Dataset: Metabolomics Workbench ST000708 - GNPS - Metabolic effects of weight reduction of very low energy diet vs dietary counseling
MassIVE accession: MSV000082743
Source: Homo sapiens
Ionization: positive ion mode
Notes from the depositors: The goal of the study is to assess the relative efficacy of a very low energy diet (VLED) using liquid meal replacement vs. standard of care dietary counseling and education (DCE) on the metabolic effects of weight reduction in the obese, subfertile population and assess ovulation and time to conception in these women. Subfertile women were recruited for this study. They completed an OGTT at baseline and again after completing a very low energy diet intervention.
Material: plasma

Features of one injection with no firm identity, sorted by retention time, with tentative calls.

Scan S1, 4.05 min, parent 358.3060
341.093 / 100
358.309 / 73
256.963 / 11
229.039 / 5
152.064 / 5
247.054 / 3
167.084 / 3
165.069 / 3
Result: Ion formula C22H41NNaO+; adduct and structure open. Another ion of the same compound would help confirm this. Some main peaks are unassigned, so the spectrum may be mixed.

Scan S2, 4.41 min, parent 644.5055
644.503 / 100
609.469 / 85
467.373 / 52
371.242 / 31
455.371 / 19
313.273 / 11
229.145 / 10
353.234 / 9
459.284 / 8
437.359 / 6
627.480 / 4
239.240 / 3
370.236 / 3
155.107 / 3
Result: Ranked ion formulas (unconfirmed): C36H70NO8+ (90% of fragment height). Mass differences fit H2O + NH3 to 609.469.

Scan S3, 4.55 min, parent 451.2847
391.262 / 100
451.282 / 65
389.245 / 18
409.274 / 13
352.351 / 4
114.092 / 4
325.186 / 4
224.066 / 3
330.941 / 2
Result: Ranked ion formulas (unconfirmed): C29H39O4+ (58% of fragment height). Mass differences fit C2H2O to 409.274.

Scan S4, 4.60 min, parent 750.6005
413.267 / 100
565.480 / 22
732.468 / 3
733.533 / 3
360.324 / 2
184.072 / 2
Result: Ranked ion formulas (unconfirmed): C48H80NO5+ (68% of fragment height).

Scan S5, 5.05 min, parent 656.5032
656.510 / 100 <C37H70NO8+ precursor>
467.373 / 48 <C28H51O5+>
383.244 / 29 <C21H35O6+>
481.390 / 5 <C29H53O5+>
383.279 / 3 <C22H39O5+>
155.106 / 3 <C9H15O2+>
495.411 / 2
481.402 / 2
109.098 / 1
616.204 / 1
596.312 / 1
621.419 / 1
Result: Best ion formula, uncertain: C37H70NO8+.

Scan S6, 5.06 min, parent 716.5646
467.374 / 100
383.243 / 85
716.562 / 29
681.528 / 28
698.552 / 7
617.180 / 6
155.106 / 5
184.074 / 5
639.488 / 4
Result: Ranked ion formulas (unconfirmed): C40H78NO9+ (75% of fragment height). If right, neutral C40H77NO9, [M+H]+. If C40H78NO9+: fragments: 698.552 C40H76NO8+, 681.528 C40H73O8+, 467.374 C28H51O5+, 383.243 C21H35O6+, 155.106 C9H15O2+. Mass differences fit H2O + NH3 to 681.528.

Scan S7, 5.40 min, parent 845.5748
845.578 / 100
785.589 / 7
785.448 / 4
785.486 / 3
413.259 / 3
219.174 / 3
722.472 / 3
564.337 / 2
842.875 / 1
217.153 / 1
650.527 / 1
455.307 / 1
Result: Best ion formula, uncertain: C46H83N2NaO8P+. Another ion of the same compound would help confirm this.

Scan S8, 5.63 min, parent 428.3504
187.076 / 100 <C12H11O2+>
428.351 / 79 <C28H46NO2+ precursor>
299.202 / 66 <C20H27O2+>
243.137 / 62 <C16H19O2+>
355.261 / 22 <C24H35O2+ loss of C4H11N>
320.198 / 22
319.197 / 20
102.131 / 13
185.117 / 9
88.113 / 9
398.241 / 8
398.254 / 6
186.119 / 6
100.113 / 5
Result: Best ion formula, uncertain: C28H46NO2+.

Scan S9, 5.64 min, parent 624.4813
351.216 / 100 <C20H31O5+>
607.455 / 100 <C36H63O7+ loss of NH3>
624.483 / 66 <C36H66NO7+ precursor>
277.179 / 6 <C17H25O3+>
259.168 / 4
249.189 / 3
Result: Best ion formula, uncertain: C36H66NO7+.

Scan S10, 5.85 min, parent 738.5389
738.528 / 100
597.485 / 40
184.072 / 11 <C9H12O4+•>
311.254 / 2
623.497 / 2
Result: Best ion formula, uncertain: C42H77NO7P+.

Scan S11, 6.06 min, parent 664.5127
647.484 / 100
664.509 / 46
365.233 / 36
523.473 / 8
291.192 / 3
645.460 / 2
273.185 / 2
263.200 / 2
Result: Ranked ion formulas (unconfirmed): C39H70NO7+ (87% of fragment height). If right, neutral C39H66O7, [M+NH4]+. If C39H70NO7+: main product ions: 647.484 C39H67O7+, 523.473 C33H63O4+, 365.233 C21H33O5+.

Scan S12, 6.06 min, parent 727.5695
727.567 / 100 <C39H81N2NaO6P+ precursor>
668.495 / 26 <C36H72NNaO6P+ loss of C3H9N>
544.505 / 11
586.477 / 2
522.523 / 1
Result: Likely formula C39H81N2O6P ([M+Na]+, ion C39H81N2NaO6P+). Likely class: Sphingolipids. A better scan would help confirm this.

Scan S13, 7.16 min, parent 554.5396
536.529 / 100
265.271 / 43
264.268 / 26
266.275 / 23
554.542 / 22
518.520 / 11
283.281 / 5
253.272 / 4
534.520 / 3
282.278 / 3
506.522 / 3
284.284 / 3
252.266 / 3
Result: Best ion formula, uncertain: C35H70NO3+. The selected precursor is its M+2 isotope peak.

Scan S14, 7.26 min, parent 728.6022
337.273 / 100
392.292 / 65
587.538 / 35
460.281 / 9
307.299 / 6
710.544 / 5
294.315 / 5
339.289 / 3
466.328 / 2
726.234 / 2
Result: Ranked ion formulas (unconfirmed): C42H82NO8+ (81% of fragment height). If right, neutral C42H81NO8, [M+H]+. If C42H82NO8+: main product ions: 587.538 C39H71O3+, 337.273 C21H37O3+, 307.299 C21H39O+, 294.315 C20H40N+.

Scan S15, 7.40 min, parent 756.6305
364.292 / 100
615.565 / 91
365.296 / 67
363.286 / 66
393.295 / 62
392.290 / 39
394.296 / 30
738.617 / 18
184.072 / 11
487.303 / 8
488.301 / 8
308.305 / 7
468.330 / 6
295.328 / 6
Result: Ion formula C44H86NO8+; adduct and structure open. A better scan would help confirm this.

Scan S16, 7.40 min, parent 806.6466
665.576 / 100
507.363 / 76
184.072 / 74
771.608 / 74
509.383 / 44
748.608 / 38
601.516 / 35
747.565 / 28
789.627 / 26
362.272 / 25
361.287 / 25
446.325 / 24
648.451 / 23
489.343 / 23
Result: Mass differences fit H2O + NH3 to 771.608.

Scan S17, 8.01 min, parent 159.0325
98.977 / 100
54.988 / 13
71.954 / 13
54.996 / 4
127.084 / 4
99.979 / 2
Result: Reads as inorganic or metal-containing ion.

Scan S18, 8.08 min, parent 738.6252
738.620 / 100 <C44H84NO7+ precursor>
465.356 / 30 <C28H49O5+>
467.372 / 20 <C28H51O5+>
549.487 / 16 <C35H65O4+>
493.386 / 11 <C30H53O5+>
523.469 / 9 <C33H63O4+>
439.340 / 8 <C26H47O5+>
577.519 / 7 <C37H69O4+>
563.502 / 4 <C36H67O4+>
720.629 / 3
453.357 / 2 <C27H49O5+>
703.575 / 2
482.385 / 2 <C28H52NO5+>
578.521 / 2
Result: Best ion formula, uncertain: C44H84NO7+.

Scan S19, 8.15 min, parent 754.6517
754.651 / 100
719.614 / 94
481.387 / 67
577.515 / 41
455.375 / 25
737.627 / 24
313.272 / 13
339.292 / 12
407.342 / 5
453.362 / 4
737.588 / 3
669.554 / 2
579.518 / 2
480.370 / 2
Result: Mass differences fit NH3 to 737.627, H2O + NH3 to 719.614.

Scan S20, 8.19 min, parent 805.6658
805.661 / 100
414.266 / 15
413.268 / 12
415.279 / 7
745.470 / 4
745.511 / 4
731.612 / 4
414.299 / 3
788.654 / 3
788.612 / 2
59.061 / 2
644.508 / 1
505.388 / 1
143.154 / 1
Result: By mass alone: 143.154 C8H19N2+, 59.061 C2H7N2+.

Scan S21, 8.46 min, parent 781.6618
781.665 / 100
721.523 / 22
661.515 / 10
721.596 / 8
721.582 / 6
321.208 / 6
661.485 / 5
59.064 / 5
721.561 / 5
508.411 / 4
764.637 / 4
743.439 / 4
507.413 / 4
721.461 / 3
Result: Mass differences fit NH3 to 764.637.

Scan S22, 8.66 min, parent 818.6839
818.683 / 100 <C50H92NO7+ precursor>
519.404 / 65 <C32H55O5+>
603.533 / 28 <C39H71O4+>
801.650 / 9
517.384 / 6
521.423 / 4
545.430 / 2
491.376 / 1
Result: Best ion formula, uncertain: C50H92NO7+.

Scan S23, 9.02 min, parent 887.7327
887.737 / 100 <C55H99O8+ precursor>
631.493 / 50 <C39H67O6+>
605.480 / 32 <C37H65O6+>
577.517 / 18 <C37H69O4+>
293.209 / 9 <C18H29O3+>
869.727 / 6 <C55H97O7+ loss of H2O>
869.706 / 4
590.481 / 3
603.484 / 2 <C34H67O8+>
616.503 / 2
870.713 / 2
870.748 / 2
588.476 / 1
574.518 / 1
Result: Best ion formula, uncertain: C55H99O8+.

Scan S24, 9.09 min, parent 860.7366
843.709 / 100 <C53H95O7+ loss of NH3>
860.733 / 82 <C53H98NO7+ precursor>
589.479 / 32 <C37H65O5+>
587.462 / 29
561.452 / 18 <C35H61O5+>
549.485 / 13 <C35H65O4+>
563.468 / 11 <C35H63O5+>
575.506 / 9 <C37H67O4+>
615.490 / 7
547.472 / 5 <C35H63O4+>
615.511 / 4
533.419 / 4
277.223 / 4
825.617 / 3
Result: Best ion formula, uncertain: C53H98NO7+.

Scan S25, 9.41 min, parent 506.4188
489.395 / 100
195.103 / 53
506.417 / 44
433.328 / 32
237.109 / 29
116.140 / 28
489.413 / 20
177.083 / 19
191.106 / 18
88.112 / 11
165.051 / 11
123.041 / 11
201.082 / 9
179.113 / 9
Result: Mass differences fit NH3 to 489.395. By mass alone: 88.112 C5H14N+.

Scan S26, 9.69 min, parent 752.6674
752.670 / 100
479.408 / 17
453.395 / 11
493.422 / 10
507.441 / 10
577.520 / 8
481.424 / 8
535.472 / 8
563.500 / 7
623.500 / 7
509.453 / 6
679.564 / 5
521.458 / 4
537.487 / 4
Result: Ranked ion formulas (unconfirmed): C46H91NO4P+ (93% of fragment height).

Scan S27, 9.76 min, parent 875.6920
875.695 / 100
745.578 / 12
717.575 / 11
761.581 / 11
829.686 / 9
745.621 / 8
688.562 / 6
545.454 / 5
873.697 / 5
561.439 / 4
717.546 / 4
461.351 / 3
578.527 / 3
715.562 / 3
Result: Mass differences fit CH2O2 to 829.686.

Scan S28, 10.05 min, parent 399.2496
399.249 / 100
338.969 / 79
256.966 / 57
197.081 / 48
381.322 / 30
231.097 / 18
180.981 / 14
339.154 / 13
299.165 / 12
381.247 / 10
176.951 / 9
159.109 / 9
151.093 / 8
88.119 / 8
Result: Best ion formula, uncertain: C18H40O7P+.

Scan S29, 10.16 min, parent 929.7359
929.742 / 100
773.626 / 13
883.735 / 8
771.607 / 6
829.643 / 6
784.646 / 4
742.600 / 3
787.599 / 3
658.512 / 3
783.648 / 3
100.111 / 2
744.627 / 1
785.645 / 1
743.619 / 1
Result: Mass differences fit CH2O2 to 883.735. By mass alone: 100.111 C6H14N+.
